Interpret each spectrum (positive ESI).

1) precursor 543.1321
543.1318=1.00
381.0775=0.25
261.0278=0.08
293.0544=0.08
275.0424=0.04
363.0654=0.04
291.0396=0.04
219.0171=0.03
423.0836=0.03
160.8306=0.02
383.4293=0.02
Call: Ion formula C21H28NaO15+; adduct and structure open. A better scan would help confirm this. Retention 0.3 min.

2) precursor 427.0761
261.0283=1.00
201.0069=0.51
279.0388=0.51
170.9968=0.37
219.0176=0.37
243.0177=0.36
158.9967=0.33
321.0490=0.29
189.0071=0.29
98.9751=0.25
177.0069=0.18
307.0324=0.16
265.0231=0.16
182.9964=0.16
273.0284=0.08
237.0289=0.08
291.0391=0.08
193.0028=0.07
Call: Reads as metal adduct ion. Estimated probability 0.58. Retention 0.3 min.

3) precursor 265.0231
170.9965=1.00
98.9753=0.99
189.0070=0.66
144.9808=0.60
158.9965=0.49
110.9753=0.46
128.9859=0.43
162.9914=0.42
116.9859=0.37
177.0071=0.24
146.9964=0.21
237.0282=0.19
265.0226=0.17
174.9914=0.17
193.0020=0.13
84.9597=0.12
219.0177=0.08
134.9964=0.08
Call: Reads as calcium adduct ion (CaC7H13O8+). Estimated probability 0.97. Retention 0.3 min.

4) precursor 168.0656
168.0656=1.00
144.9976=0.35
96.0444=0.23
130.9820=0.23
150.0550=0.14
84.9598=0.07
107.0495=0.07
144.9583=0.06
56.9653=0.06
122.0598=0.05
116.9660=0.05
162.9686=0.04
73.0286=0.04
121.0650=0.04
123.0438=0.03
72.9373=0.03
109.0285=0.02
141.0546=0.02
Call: Precursor loses H2O to 150.0550, CH2O2 to 122.0598. Ion formula C8H10NO3+; adduct and structure open. A better scan would help confirm this. Retention 0.4 min.

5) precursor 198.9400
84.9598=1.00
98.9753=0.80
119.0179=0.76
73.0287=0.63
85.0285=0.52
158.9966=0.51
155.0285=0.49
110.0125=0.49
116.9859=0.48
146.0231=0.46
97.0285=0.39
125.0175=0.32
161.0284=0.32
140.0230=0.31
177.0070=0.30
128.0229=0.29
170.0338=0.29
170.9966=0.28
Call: Reads as inorganic or metal-containing ion. A better scan would help confirm this. Estimated probability 0.78. Retention 0.2 min.

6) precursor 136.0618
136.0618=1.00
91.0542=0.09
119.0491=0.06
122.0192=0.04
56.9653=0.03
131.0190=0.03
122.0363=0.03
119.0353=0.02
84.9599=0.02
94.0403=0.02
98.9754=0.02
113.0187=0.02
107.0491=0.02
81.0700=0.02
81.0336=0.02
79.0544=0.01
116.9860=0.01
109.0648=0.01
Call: Precursor loses NH3 to 119.0353. Main product ions: 119.0353 C5H3N4+, 94.0403 C4H4N3+. Best ion formula, uncertain: C5H6N5+. Retention 0.3 min.

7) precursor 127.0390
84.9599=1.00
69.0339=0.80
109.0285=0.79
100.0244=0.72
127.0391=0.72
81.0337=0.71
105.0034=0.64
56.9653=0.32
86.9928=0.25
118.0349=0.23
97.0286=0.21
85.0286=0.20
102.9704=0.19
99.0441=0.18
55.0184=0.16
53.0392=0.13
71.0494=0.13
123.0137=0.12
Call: Precursor loses H2O to 109.0285, CH2O to 97.0286, C2H2O to 85.0286, CH2O2 to 81.0337. Ion formula C6H7O3+; adduct and structure open. A better scan would help confirm this. Retention 0.3 min.

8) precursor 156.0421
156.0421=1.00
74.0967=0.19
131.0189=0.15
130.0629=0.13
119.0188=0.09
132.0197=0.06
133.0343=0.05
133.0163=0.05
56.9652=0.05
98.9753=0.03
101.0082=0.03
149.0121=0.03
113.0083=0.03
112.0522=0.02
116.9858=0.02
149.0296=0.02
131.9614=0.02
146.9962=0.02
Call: Reads as inorganic or metal-containing ion. A better scan would help confirm this. Estimated probability 0.78. Retention 0.3 min.

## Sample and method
Source given for the study: C57BL/6N
Mass spectrometer: Q Exactive
Run details: time: surgery; method: C18 reverse phase, positive mode, Q Exactive; latitude and longitude as deposited: 42.06 N, 87.67 W; material: rodent bedding; extract: methanol-water (1:1)
Study: ONR Primary - Stool
MassIVE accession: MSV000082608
